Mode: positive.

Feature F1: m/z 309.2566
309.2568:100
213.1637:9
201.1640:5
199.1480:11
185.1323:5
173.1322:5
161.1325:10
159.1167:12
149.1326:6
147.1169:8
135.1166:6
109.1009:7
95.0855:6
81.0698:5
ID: Best ion formula, uncertain: C23H33+. This ion alone may not settle the call. tR 4.5 min.
Peak formulas, by exact mass: m/z 81.0698 C6H9+; m/z 95.0855 C7H11+; m/z 109.1009 C8H13+; m/z 135.1166 C10H15+; m/z 147.1169 C11H15+; m/z 149.1326 C11H17+; m/z 159.1167 C12H15+; m/z 161.1325 C12H17+; m/z 173.1322 C13H17+; m/z 185.1323 C14H17+; m/z 199.1480 C15H19+; m/z 201.1640 C15H21+; m/z 213.1637 C16H21+; m/z 309.2568 precursor

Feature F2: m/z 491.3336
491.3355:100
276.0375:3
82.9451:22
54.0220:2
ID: Best ion formula, uncertain: C27H48NaO6+. This ion alone may not settle the call. tR 4.5 min.

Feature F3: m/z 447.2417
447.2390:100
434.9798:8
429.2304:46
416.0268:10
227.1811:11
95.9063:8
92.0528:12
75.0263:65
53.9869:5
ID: Neutral losses: H2O to 429.2304. Formula candidates: C23H35N4O3S+ (score 0.09, explains 56%). tR 4.6 min.

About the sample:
Organism: Rattus
Mass spectrometer: Q Exactive
Preparation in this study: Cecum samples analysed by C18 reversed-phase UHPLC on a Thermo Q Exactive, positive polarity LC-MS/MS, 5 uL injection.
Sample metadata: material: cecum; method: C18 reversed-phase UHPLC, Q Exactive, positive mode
Data set: SEED - Rat Cecum
